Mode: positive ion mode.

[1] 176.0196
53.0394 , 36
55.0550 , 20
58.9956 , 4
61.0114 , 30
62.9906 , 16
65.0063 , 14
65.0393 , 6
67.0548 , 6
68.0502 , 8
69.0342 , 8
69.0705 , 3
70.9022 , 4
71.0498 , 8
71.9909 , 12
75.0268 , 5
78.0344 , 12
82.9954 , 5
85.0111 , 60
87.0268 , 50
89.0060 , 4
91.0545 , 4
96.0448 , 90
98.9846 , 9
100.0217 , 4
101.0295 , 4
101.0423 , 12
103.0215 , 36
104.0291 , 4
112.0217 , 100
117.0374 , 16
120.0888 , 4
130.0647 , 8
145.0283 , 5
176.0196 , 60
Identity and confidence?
Tentatively 1-Methylsulfinylbutenyl isothiocyante, C[S+]([O-])C=CCCN=C=S (C6H9NOS2, [M+H]+). Collision energy 27.5.
Ranked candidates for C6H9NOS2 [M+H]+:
66% 1-Methylsulfinylbutenyl isothiocyante, C[S+]([O-])C=CCCN=C=S
34% something else
Assigned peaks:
53.0394 C4H5+
55.0550 C4H7+
58.9956 C2H3S+
61.0114 C2H5S+
62.9906 CH3OS+
65.0063 CH5OS+
65.0393 C5H5+
67.0548 C5H7+
68.0502 C4H6N+
69.0342 C4H5O+
71.0498 C4H7O+
71.9909 C2H2NS+
75.0268 C3H7S+
78.0344 C5H4N+
82.9954 C4H3S+
85.0111 C4H5S+
87.0268 C4H7S+
96.0448 C5H6NO+
101.0423 C5H9S+
103.0215 C4H7OS+
112.0217 C5H6NS+
117.0374 C5H9OS+
176.0196 C6H10NOS2+ precursor

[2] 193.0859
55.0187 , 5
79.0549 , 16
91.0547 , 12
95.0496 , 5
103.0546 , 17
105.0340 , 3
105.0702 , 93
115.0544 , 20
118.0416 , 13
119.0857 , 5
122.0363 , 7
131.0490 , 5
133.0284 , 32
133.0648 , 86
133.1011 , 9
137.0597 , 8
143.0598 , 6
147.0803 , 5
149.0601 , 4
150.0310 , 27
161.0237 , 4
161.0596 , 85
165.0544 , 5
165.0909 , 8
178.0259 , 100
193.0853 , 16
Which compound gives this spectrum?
Ion formula C11H13O3+; adduct and structure open. Collision energy 27.5.
Assigned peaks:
55.0187 C3H3O+
79.0549 C6H7+
91.0547 C7H7+
95.0496 C6H7O+
103.0546 C8H7+
105.0702 C8H9+
115.0544 C9H7+
118.0416 C8H6O+•
119.0857 C9H11+
131.0490 C9H7O+
133.0284 C8H5O2+
133.0648 C9H9O+
137.0597 C8H9O2+
147.0803 C10H11O+
149.0601 C9H9O2+
150.0310 C8H6O3+•
161.0596 C10H9O2+
165.0544 C9H9O3+
165.0909 C10H13O2+
193.0853 C11H13O3+ precursor

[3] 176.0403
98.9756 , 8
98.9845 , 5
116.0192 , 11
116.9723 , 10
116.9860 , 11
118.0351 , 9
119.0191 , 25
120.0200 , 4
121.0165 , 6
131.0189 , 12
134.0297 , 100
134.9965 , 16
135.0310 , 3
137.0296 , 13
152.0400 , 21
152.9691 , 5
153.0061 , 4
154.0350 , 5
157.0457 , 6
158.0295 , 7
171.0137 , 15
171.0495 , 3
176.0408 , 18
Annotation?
Neutral losses: C2H2O to 134.0297, CH3NO to 131.0189, C2H4O2 to 116.0192. Collision energy 27.5.

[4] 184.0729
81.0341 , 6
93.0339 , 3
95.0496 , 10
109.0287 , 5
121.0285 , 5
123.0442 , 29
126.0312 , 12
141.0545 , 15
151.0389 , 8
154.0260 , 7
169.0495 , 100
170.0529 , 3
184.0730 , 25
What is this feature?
Low-mass fragments fit 141.0545 C7H9O3+, 123.0442 C7H7O2+, 95.0496 C6H7O+, 81.0341 C5H5O+. Collision energy 27.5.

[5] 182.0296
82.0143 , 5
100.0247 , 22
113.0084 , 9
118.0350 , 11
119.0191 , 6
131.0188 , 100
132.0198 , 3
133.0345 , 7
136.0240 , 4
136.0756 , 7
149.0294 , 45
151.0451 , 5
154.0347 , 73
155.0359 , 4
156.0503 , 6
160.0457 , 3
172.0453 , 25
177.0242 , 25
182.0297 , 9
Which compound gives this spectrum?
Neutral losses: CO to 154.0347. Collision energy 27.5.

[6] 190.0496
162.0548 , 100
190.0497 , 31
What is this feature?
Tentatively Kynurenic acid, O=C(O)c1cc(=O)c2ccccc2[nH]1 (C10H7NO3, [M+H]+). Collision energy 27.5.
Ranked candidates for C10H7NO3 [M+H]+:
65% Kynurenic acid, O=C(O)c1cc(=O)c2ccccc2[nH]1
5% 8-hydroxy-2-quinolinecarboxylic acid, O=C(O)c1ccc2cccc(O)c2n1
30% something else
Assigned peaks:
162.0548 C9H8NO2+
190.0497 C10H8NO3+ precursor

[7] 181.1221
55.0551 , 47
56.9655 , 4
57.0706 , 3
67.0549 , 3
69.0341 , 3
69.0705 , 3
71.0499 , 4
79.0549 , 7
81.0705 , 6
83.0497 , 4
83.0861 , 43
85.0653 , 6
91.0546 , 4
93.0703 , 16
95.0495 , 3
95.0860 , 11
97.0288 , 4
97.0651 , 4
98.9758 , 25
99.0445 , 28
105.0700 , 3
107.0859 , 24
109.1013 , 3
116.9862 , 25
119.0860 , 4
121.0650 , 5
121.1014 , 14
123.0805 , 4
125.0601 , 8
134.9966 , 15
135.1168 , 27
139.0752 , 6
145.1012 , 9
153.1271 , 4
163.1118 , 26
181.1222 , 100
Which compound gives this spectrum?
Neutral losses: H2O to 163.1118, 2 H2O to 145.1012, CH2O2 to 135.1168, C2H4O2 to 121.1014. Low-mass fragments fit 163.1118 C11H15O+, 153.1271 C10H17O+, 135.1168 C10H15+, 125.0601 C7H9O2+, 123.0805 C8H11O+, 121.1014 C9H13+, 121.0650 C8H9O+, 119.0860 C9H11+, 109.1013 C8H13+, 107.0859 C8H11+, 105.0700 C8H9+, 99.0445 C5H7O2+, 97.0651 C6H9O+, 97.0288 C5H5O2+, 95.0860 C7H11+, 95.0495 C6H7O+, 93.0703 C7H9+, 91.0546 C7H7+, 85.0653 C5H9O+, 83.0861 C6H11+, 83.0497 C5H7O+, 81.0705 C6H9+, 69.0341 C4H5O+. Collision energy 27.5.

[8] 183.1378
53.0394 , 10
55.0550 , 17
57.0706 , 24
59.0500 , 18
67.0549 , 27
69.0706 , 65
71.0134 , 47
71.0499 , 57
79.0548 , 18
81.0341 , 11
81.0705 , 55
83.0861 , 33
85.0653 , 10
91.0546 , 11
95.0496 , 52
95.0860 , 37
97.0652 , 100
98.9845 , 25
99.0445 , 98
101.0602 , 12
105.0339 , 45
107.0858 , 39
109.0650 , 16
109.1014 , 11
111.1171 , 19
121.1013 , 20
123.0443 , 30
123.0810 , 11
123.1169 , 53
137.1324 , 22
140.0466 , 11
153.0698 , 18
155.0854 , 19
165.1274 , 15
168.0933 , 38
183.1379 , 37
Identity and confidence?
Ion C11H19O2+, likely [M+H]+ of C11H18O2; structure open. Collision energy 27.5.
Assigned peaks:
53.0394 C4H5+
55.0550 C4H7+
57.0706 C4H9+
59.0500 C3H7O+
67.0549 C5H7+
69.0706 C5H9+
71.0134 C3H3O2+
71.0499 C4H7O+
79.0548 C6H7+
81.0341 C5H5O+
81.0705 C6H9+
83.0861 C6H11+
85.0653 C5H9O+
91.0546 C7H7+
95.0496 C6H7O+
95.0860 C7H11+
97.0652 C6H9O+
99.0445 C5H7O2+
101.0602 C5H9O2+
107.0858 C8H11+
109.0650 C7H9O+
109.1014 C8H13+
111.1171 C8H15+
121.1013 C9H13+
123.0810 C8H11O+
123.1169 C9H15+
137.1324 C10H17+
165.1274 C11H17O+
183.1379 C11H19O2+ precursor

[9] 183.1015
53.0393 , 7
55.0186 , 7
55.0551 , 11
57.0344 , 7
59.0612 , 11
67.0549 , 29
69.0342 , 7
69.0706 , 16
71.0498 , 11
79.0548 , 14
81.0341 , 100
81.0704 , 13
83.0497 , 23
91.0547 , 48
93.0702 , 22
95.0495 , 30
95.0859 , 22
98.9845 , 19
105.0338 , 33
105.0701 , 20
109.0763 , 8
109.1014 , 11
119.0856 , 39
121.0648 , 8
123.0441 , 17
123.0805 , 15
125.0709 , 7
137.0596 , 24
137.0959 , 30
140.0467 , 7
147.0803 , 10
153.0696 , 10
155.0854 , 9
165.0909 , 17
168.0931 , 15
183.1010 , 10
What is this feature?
Ion formula probably C10H15O3+. This spectrum alone may not be enough to confirm it. Collision energy 27.5.
Assigned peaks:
53.0393 C4H5+
55.0186 C3H3O+
55.0551 C4H7+
57.0344 C3H5O+
67.0549 C5H7+
69.0342 C4H5O+
69.0706 C5H9+
71.0498 C4H7O+
79.0548 C6H7+
81.0341 C5H5O+
81.0704 C6H9+
83.0497 C5H7O+
91.0547 C7H7+
93.0702 C7H9+
95.0495 C6H7O+
95.0859 C7H11+
105.0338 C7H5O+
105.0701 C8H9+
109.1014 C8H13+
119.0856 C9H11+
121.0648 C8H9O+
123.0441 C7H7O2+
123.0805 C8H11O+
137.0596 C8H9O2+
137.0959 C9H13O+
147.0803 C10H11O+
165.0909 C10H13O2+
183.1010 C10H15O3+ precursor

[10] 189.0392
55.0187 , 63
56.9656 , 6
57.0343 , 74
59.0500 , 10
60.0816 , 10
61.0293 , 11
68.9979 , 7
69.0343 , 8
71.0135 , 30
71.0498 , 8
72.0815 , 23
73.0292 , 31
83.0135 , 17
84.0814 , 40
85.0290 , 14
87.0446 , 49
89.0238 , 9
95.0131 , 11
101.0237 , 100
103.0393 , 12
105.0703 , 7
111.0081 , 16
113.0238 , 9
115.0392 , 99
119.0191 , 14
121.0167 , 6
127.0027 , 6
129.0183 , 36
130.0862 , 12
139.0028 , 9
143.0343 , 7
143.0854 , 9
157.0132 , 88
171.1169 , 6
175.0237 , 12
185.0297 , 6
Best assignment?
Neutral losses: CH4O to 157.0132, C2H4O2 to 129.0183, C2H2O3 to 115.0392, C3H2O3 to 103.0393. Low-mass fragments fit 157.0132 C6H5O5+, 143.0343 C6H7O4+, 129.0183 C5H5O4+, 127.0027 C5H3O4+, 115.0392 C5H7O3+, 113.0238 C5H5O3+, 111.0081 C5H3O3+, 103.0393 C4H7O3+, 101.0237 C4H5O3+, 95.0131 C5H3O2+, 89.0238 C3H5O3+, 87.0446 C4H7O2+, 85.0290 C4H5O2+. Collision energy 27.5.

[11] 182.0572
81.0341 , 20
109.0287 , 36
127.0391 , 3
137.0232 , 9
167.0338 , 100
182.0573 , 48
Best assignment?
Low-mass fragments fit 137.0232 C7H5O3+, 109.0287 C6H5O2+, 81.0341 C5H5O+. Collision energy 27.5.

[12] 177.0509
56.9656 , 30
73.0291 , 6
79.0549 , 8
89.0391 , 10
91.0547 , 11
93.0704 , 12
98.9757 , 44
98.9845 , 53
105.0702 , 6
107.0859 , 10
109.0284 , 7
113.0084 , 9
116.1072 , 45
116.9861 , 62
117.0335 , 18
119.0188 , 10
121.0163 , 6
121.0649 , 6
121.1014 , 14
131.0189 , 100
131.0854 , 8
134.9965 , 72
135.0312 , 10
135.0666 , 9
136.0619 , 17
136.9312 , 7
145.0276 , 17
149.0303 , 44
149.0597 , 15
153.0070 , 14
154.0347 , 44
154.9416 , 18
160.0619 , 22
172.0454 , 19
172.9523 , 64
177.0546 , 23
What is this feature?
Low-mass fragments fit 121.0649 C8H9O+, 109.0284 C6H5O2+, 105.0702 C8H9+, 93.0704 C7H9+, 91.0547 C7H7+. Collision energy 27.5.

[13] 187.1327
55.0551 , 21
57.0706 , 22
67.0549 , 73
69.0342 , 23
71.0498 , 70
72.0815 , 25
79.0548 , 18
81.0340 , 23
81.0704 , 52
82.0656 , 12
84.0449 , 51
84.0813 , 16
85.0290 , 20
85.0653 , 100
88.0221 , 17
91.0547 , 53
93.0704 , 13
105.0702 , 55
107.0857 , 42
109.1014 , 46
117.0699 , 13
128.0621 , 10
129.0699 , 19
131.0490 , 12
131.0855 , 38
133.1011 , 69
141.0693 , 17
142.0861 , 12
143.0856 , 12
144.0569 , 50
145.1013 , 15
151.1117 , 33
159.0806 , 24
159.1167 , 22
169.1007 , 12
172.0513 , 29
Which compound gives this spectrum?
Neutral losses: 2 H2O to 151.1117, 3 H2O to 133.1011. Low-mass fragments fit 142.0861 C7H12NO2+, 109.1014 C8H13+, 85.0653 C5H9O+, 85.0290 C4H5O2+, 81.0704 C6H9+. Collision energy 27.5.

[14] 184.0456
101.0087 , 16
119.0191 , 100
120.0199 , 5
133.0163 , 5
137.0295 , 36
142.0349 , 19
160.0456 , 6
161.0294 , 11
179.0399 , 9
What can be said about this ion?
Probably not a sample metabolite as such: magnesium adduct ion, MgC6H10NO4+. Collision energy 27.5.

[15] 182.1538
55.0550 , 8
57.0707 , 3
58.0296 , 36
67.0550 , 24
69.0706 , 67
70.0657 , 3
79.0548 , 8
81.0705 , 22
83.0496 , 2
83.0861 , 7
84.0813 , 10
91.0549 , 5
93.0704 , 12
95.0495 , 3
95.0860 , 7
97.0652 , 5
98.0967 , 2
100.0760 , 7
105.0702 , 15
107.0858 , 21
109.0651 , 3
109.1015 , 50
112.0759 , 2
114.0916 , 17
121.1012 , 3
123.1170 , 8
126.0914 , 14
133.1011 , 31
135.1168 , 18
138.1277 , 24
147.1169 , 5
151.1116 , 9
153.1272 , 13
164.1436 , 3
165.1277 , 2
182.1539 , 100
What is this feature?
Ion C11H20NO+, likely [M+H]+ of C11H19NO; structure open. Collision energy 27.5.
Assigned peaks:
55.0550 C4H7+
57.0707 C4H9+
58.0296 C2H4NO+
67.0550 C5H7+
69.0706 C5H9+
70.0657 C4H8N+
79.0548 C6H7+
81.0705 C6H9+
83.0861 C6H11+
84.0813 C5H10N+
91.0549 C7H7+
93.0704 C7H9+
95.0495 C6H7O+
95.0860 C7H11+
97.0652 C6H9O+
100.0760 C5H10NO+
105.0702 C8H9+
107.0858 C8H11+
109.0651 C7H9O+
109.1015 C8H13+
114.0916 C6H12NO+
121.1012 C9H13+
123.1170 C9H15+
126.0914 C7H12NO+
133.1011 C10H13+
135.1168 C10H15+
138.1277 C9H16N+
147.1169 C11H15+
151.1116 C10H15O+
153.1272 C10H17O+
164.1436 C11H18N+
182.1539 C11H20NO+ precursor

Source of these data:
Species named by the depositors: Oenanthe javanica
MS platform: Q Exactive
Dataset: Reference metabolome of Oenanthe javanica, several tissues, redundant spectra removed
